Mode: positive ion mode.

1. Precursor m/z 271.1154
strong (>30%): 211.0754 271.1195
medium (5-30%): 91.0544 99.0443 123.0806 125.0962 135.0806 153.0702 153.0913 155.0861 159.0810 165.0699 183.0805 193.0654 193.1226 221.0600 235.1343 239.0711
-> Small ions: 155.0861 C12H11+, 153.0702 C12H9+, 135.0806 C9H11O+, 125.0962 C8H13O+, 99.0443 C5H7O2+, 91.0544 C7H7+. Possible markers: 91.0544 (benzyl or tropylium). Formula: undetermined. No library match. It comes off at 153 s.

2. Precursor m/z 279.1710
strong (>30%): 86.0966 [C5H12N+] 120.0809 [C8H10N+]
medium (5-30%): 166.0868 [C9H12NO2+] 211.0753 225.0916
weak (<5%): 131.0492 [C9H7O+] 237.0910
-> Tentatively H-Leu-Phe-OH, CC(C)CC(N)C(=O)NC(Cc1ccccc1)C(=O)O or a related isomer (C15H22N2O3, [M+H]+). Likely class: Carboxylic acids and derivatives. It comes off at 154 s.
Candidates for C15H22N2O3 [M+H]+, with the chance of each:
H-Leu-Phe-OH, CC(C)CC(N)C(=O)NC(Cc1ccccc1)C(=O)O, p=51%
H-Ile-Phe, CCC(C)C(N)C(=O)NC(Cc1ccccc1)C(=O)O, p=6%
not listed, p=43%

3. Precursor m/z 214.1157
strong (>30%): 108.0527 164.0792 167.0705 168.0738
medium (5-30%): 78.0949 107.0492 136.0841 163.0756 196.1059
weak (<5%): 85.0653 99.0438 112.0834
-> The ion is C11H17O4+. What was isolated is the M+1 isotope of that ion. It comes off at 126 s.

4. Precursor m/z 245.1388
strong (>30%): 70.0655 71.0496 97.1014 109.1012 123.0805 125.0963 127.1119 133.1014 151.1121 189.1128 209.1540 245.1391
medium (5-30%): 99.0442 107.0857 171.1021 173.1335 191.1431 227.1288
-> Precursor loses H2O to 227.1288. Small ions: 171.1021 C9H15O3+, 151.1121 C10H15O+, 127.1119 C8H15O+, 125.0963 C8H13O+, 123.0805 C8H11O+, 109.1012 C8H13+, 107.0857 C8H11+, 99.0442 C5H7O2+, 97.1014 C7H13+, 71.0496 C4H7O+, 70.0655 C4H8N+. Possible markers: 70.0655 (proline immonium). Formula: undetermined. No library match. It comes off at 151 s.

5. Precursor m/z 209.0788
strong (>30%): 123.0805 [C8H11O+ (CH3NaO3 lost)] 149.0600 [C9H9O2+ (H5NaO2 lost)] 151.1118 177.0549 209.0789 [C9H14NaO4+ precursor]
medium (5-30%): 71.0495 [C4H7O+] 91.0544 [C7H7+] 93.0700 [C7H9+] 99.0441 [C5H7O2+] 106.0416 [C7H6O+•] 107.0857 [C8H11+] 109.0649 [C7H9O+] 121.0649 [C8H9O+ (CH5NaO3 lost)] 121.1016 131.0857 133.1014 149.0963 166.1227
-> C9H14NaO4+; most likely C9H14O4 as [M+Na]+. No structure assigned. Another ion of the same compound would help confirm this. It comes off at 140 s.

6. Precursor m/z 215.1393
strong (>30%): 61.0401 95.0856 [C7H11+] 155.1068 [C9H15O2+ (CH4N2O lost)] 215.1398 [C10H19N2O3+ precursor]
medium (5-30%): 67.0547 [C5H7+] 71.0131 [C3H3O2+] 71.0495 [C4H7O+] 83.0858 [C6H11+] 85.0399 [C3H5N2O+] 93.0701 [C7H9+] 99.0442 [C5H7O2+] 109.1013 [C8H13+] 111.0805 [C7H11O+] 114.0914 [C6H12NO+] 137.0963 [C9H13O+ (CH6N2O2 lost)] 151.1119 154.1228 [C9H16NO+ (CH3NO2 lost)] 179.1069
-> Tentatively Dethiobiotin, CC1NC(=O)NC1CCCCCC(=O)O (C10H18N2O3, [M+H]+). It comes off at 145 s.
Candidates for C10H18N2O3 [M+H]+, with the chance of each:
Dethiobiotin, CC1NC(=O)NC1CCCCCC(=O)O, p=58%
not listed, p=42%

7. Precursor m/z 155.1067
strong (>30%): 67.0547 [C5H7+ (C4H8O2 lost)] 71.0496 [C4H7O+ (C5H8O lost)] 81.0701 [C6H9+ (C3H6O2 lost)] 95.0493 [C6H7O+ (C3H8O lost)] 95.0856 [C7H11+ (C2H4O2 lost)] 97.0650 [C6H9O+ (C3H6O lost)] 109.0649 [C7H9O+ (C2H6O lost)] 109.1013 [C8H13+ (CH2O2 lost)] 127.1119 [C8H15O+ (CO lost)] 140.0472 155.1068 [C9H15O2+ precursor]
medium (5-30%): 69.0340 [C4H5O+ (C5H10O lost)] 85.0650 [C5H9O+ (C4H6O lost)] 93.0701 [C7H9+ (C2H6O2 lost)] 99.0442 [C5H7O2+ (C4H8 lost)] 119.0859 [C9H11+ (2 H2O lost)] 123.0442 137.0962 [C9H13O+ (H2O lost)]
-> C9H15O2+; most likely C9H14O2 as [M+H]+. No structure assigned. It comes off at 137 s.

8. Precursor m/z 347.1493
strong (>30%): 211.0756 [C14H11O2+]
medium (5-30%): 223.0758 225.0915 [C15H13O2+] 251.1066 [C17H15O2+ (C2H8O4 lost)] 253.0860 [C16H13O3+ (C3H10O3 lost)] 275.1059 311.1289 [C19H19O4+ (2 H2O lost)]
weak (<5%): 183.0815 [C13H11O+] 185.0810 [C9H13O4+] 269.1157
-> Tentatively Oc1ccc2cc1-c1cc(ccc1O)CC(O)C(O)CC(O)C(O)C2 or a related isomer (C19H22O6, [M+H]+). It comes off at 133 s.
Candidates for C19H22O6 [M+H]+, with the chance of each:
Oc1ccc2cc1-c1cc(ccc1O)CC(O)C(O)CC(O)C(O)C2, p=35%
Oc1ccc2cc1-c1cc(ccc1O)CC(O)C(O)C(O)CC(O)C2, p=11%
not listed, p=54%

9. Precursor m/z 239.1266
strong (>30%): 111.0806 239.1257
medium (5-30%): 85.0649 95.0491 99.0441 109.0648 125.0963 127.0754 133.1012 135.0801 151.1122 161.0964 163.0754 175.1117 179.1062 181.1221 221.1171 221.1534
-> Precursor loses H2O to 221.1171, C2H4O2 to 179.1062. Small ions: 151.1122 C10H15O+, 133.1012 C10H13+, 127.0754 C7H11O2+, 125.0963 C8H13O+, 111.0806 C7H11O+, 109.0648 C7H9O+, 99.0441 C5H7O2+, 95.0491 C6H7O+, 85.0649 C5H9O+. Formula: undetermined. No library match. It comes off at 145 s.

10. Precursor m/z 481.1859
strong (>30%): 137.0599 [C8H9O2+]
medium (5-30%): 265.0860 [C17H13O3+] 285.1129 [C17H17O4+] 297.1136 [C18H17O4+] 315.1233 [C18H19O5+]
weak (<5%): 312.3706
-> Tentative composition C27H29O8+. It comes off at 154 s.

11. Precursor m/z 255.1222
strong (>30%): 255.1203 [C11H20NaO5+ precursor]
medium (5-30%): 81.0700 [C6H9+] 95.0491 [C6H7O+] 97.0651 [C6H9O+] 99.0442 [C5H7O2+] 109.0650 [C7H9O+] 111.0803 [C7H11O+] 125.0600 [C7H9O2+] 135.0804 [C9H11O+] 139.0753 [C8H11O2+] 149.0961 [C10H13O+] 153.0912 [C9H13O2+] 167.1071 [C10H15O2+ (CH5NaO3 lost)] 169.0862 [C9H13O3+ (C2H7NaO2 lost)] 191.1071 195.1017 [C11H15O3+ (H5NaO2 lost)] 212.1285 237.1125
-> Tentative composition C11H20NaO5+. It comes off at 143 s.

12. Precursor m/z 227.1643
strong (>30%): 71.0495 [C4H7O+] 93.0700 [C7H9+] 99.0442 [C5H7O2+] 107.0856 [C8H11+] 109.0650 [C7H9O+] 109.1013 [C8H13+] 121.1014 [C9H13+] 123.0806 [C8H11O+] 127.0755 [C7H11O2+] 133.1012 [C10H13+ (C3H10O3 lost)] 149.0966 [C10H13O+ (C3H10O2 lost)] 151.1120 [C10H15O+ (C3H8O2 lost)] 153.0913 [C9H13O2+ (C4H10O lost)] 167.0705 173.1330 [C13H17+ (3 H2O lost)] 177.0545 191.1432 [C13H19O+ (2 H2O lost)] 209.1538 [C13H21O2+ (H2O lost)]
-> C13H23O3+; most likely C13H22O3 as [M+H]+. No structure assigned. It comes off at 146 s.

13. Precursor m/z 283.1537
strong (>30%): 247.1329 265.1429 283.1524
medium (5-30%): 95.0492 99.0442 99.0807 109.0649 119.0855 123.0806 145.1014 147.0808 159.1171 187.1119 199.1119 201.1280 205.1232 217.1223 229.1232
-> Precursor loses H2O to 265.1429, 2 H2O to 247.1329, 3 H2O to 229.1232. Formula candidates: C15H23O5+ (90% of fragment height). Assuming C15H23O5+: fragments: 265.1429 C15H21O4+, 247.1329 C15H19O3+, 229.1232 C15H17O2+, 217.1223 C14H17O2+, 205.1232 C13H17O2+, 201.1280 C14H17O+, 199.1119 C14H15O+, 187.1119 C13H15O+, 159.1171 C12H15+, 147.0808 C10H11O+, 145.1014 C11H13+, 123.0806 C8H11O+, 119.0855 C9H11+, 109.0649 C7H9O+, 99.0807 C6H11O+, 99.0442 C5H7O2+, 95.0492 C6H7O+. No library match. It comes off at 146 s.

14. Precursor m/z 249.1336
strong (>30%): 83.0858 [C6H11+] 111.0806 [C7H11O+] 157.0862 [C8H13O3+ (C3H8O3 lost)] 175.0968 [C8H15O4+ (C3H6O2 lost)] 213.1123 [C11H17O4+ (2 H2O lost)] 231.1227 [C11H19O5+ (H2O lost)]
medium (5-30%): 55.0548 [C4H7+] 69.0703 [C5H9+] 93.0701 [C7H9+] 95.0857 [C7H11+] 121.1013 [C9H13+] 129.0911 [C7H13O2+] 131.0858 [C10H11+] 139.0755 [C8H11O2+] 149.0963 [C10H13O+] 167.1068 [C10H15O2+ (CH6O4 lost)] 185.1178 [C10H17O3+ (CH2O2 + H2O lost)]
weak (<5%): 121.0651 [C8H9O+]
-> A weak lead: MG 8:1;O2, C11H20O6, [M+H]+. It comes off at 151 s.

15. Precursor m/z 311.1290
strong (>30%): 211.0755 [C14H11O2+]
medium (5-30%): 225.0923 [C15H13O2+ (C4H6O2 lost)] 253.0870 [C16H13O3+ (C3H6O lost)] 269.1165 275.1079 [C19H15O2+ (2 H2O lost)]
weak (<5%): 78.0989 237.0922 [C16H13O2+ (C3H6O2 lost)] 251.1275
-> C19H19O4+; most likely C19H18O4 as [M+H]+. No structure assigned. It comes off at 133 s.
Candidates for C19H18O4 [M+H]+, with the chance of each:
O=C1CCc2ccc(O)c(c2)-c2cc(ccc2O)CCC(=O)C1 (in silico), p=11%
O=C1C=CC(O)Cc2ccc(O)c(c2)-c2cc(ccc2O)CC1, p=6%
not listed, p=83%

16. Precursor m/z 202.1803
strong (>30%): 143.1069 [C8H15O2+ from *CCOC(=O)CCCCC]
medium (5-30%): 107.0857 [C8H11+ (C3H13NO2 lost)] 149.0963 167.1069 202.1804 [C11H24NO2+ precursor]
-> Likely Hexanoylcholine, CCCCCC(=O)OCC[N+](C)(C)C (C11H24NO2, [M]+). Likely class: Organonitrogen compounds. It comes off at 156 s.
Candidates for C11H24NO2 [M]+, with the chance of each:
Hexanoylcholine, CCCCCC(=O)OCC[N+](C)(C)C, p=72%
not listed, p=28%

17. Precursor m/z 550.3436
strong (>30%): 89.0599 [C4H9O2+] 133.0861 [C6H13O3+]
medium (5-30%): 87.0443 [C4H7O2+] 101.0599 [C5H9O2+] 145.0861 [C7H13O3+] 177.1124 [C8H17O4+]
weak (<5%): 57.0341 [C3H5O+]
-> Tentatively OCCOCCOCCOCC(COCCOCCO)(COCCOCCO)COCCOCCO or a related isomer (C23H48O13, [M+NH4]+). It comes off at 152 s.

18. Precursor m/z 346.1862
strong (>30%): 107.0493 [C7H7O+] 149.0964 [C10H13O+]
medium (5-30%): 85.0286 [C4H5O2+] 173.0598 [C11H9O2+]
weak (<5%): 127.0392 [C6H7O3+] 145.0498 [C6H9O4+]
-> Likely Rhododendrin, CC(CCc1ccc(O)cc1)OC1OC(CO)C(O)C(O)C1O or a close isomer (C16H24O7, [M+NH4]+). Likely class: Fatty Acyls. It comes off at 148 s.
Candidates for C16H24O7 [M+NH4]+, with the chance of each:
Rhododendrin, CC(CCc1ccc(O)cc1)OC1OC(CO)C(O)C(O)C1O, p=70%
CC(O)CCc1ccc(OC2OC(CO)C(O)C(O)C2O)cc1, p=6%
not listed, p=24%

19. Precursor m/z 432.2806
strong (>30%): 89.0599 [C4H9O2+ from *CCOCCO] 133.0861 [C6H13O3+ from *CCOCCOCCO]
medium (5-30%): 87.0443 [C4H7O2+] 177.1124 [C8H17O4+ from *CCOCCOCCOCCO] 415.2542 [C18H39O10+ (NH3 lost)]
-> Likely Nonaethylene glycol, OCCOCCOCCOCCOCCOCCOCCOCCOCCO (C18H38O10, [M+NH4]+). Likely class: Organooxygen compounds. It comes off at 144 s.
Candidates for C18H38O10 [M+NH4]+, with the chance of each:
Nonaethylene glycol, OCCOCCOCCOCCOCCOCCOCCOCCOCCO, p=88%
not listed, p=12%

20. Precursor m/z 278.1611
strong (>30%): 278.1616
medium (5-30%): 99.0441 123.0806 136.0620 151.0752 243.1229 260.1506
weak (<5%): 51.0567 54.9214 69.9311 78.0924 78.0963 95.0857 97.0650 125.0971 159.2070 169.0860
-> Precursor loses H2O to 260.1506. Small ions: 136.0620 C5H6N5+, 99.0441 C5H7O2+, 97.0650 C6H9O+, 95.0857 C7H11+. Possible markers: 136.0620 (protonated adenine). Formula: undetermined. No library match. It comes off at 135 s.

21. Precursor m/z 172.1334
strong (>30%): 56.0500 [C3H6N+] 109.1014 [C8H13+ (CH5NO2 lost)] 154.1229 [C9H16NO+ (H2O lost)] 172.1334 [C9H18NO2+ precursor]
medium (5-30%): 67.0547 [C5H7+] 69.0703 [C5H9+] 91.0543 [C7H7+ (C2H11NO2 lost)] 93.0700 [C7H9+ (C2H9NO2 lost)] 95.0857 [C7H11+ (C2H7NO2 lost)] 111.1170 [C8H15+ (CH3NO2 lost)] 119.0857 [C9H11+ (2 H2O + NH3 lost)] 136.1123 [C9H14N+ (2 H2O lost)] 137.0963 [C9H13O+ (H2O + NH3 lost)]
-> C9H18NO2+; most likely C9H17NO2 as [M+H]+. No structure assigned. It comes off at 150 s.

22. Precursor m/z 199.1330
strong (>30%): 71.0496 [C4H7O+] 93.0701 [C7H9+] 95.0493 [C6H7O+] 135.0807 [C9H11O+ (C2H8O2 lost)] 139.0758 [C8H11O2+ (C3H8O lost)] 140.0469 153.0912 [C9H13O2+ (C2H6O lost)] 181.0864 181.1221 [C11H17O2+ (H2O lost)]
medium (5-30%): 97.0650 [C6H9O+] 107.0856 [C8H11+ (C3H8O3 lost)] 111.0805 [C7H11O+ (C4H8O2 lost)] 113.0598 [C6H9O2+ (C5H10O lost)] 121.0650 [C8H9O+ (C3H10O2 lost)] 121.1012 [C9H13+ (C2H6O3 lost)] 123.0447 163.0754 163.1126 [C11H15O+ (2 H2O lost)]
-> C11H19O3+; most likely C11H18O3 as [M+H]+. No structure assigned. It comes off at 139 s.

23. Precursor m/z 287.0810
strong (>30%): 177.0677 [C7H14O3P+ from *CC1(CC)COP(C)(=O)OC1]
medium (5-30%): 78.0942 78.0982 81.0701 [C6H9+] 97.0050 [CH6O3P+] 99.0805 [C6H11O+] 125.0596 [C7H9O2+] 169.0867 [C9H13O3+] 191.1068 287.0808 [C9H21O6P2+ precursor]
-> Likely CCC1(COP(C)(=O)OC)COP(C)(=O)OC1 (C9H20O6P2, [M+H]+). Likely class: Organooxygen compounds. It comes off at 127 s.
Candidates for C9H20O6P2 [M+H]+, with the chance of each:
CCC1(COP(C)(=O)OC)COP(C)(=O)OC1, p=75%
not listed, p=25%

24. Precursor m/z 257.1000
strong (>30%): 197.1169 257.1001 [C10H18NaO6+ precursor]
medium (5-30%): 95.0855 [C7H11+] 97.1015 [C7H13+] 99.0441 [C5H7O2+] 111.0807 [C7H11O+] 123.0804 [C8H11O+] 133.0644 [C9H9O+] 137.0596 [C8H9O2+] 139.0746 [C8H11O2+] 140.1071 141.0913 [C8H13O2+] 158.1173 161.0964 165.0915 [C10H13O2+ (H5NaO4 lost)] 214.1442 221.1175 239.1273
-> C10H18NaO6+; most likely C10H18O6 as [M+Na]+. No structure assigned. Likely class: Hydroxy acids and derivatives. Another ion of the same compound would help confirm this. It comes off at 124 s.

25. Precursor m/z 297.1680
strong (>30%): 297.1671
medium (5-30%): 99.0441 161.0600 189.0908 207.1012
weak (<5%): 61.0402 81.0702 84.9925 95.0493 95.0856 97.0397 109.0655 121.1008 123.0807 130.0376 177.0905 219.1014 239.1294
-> Tentative composition C14H26NaO5+. The call may need more than this one scan. It comes off at 143 s.

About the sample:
Source: Homo sapiens
Acquired on: Q Exactive
Study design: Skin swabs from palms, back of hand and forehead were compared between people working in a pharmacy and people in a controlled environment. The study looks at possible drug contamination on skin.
Material: skin swab
Data set: Pharm vs Control Skin study
Repository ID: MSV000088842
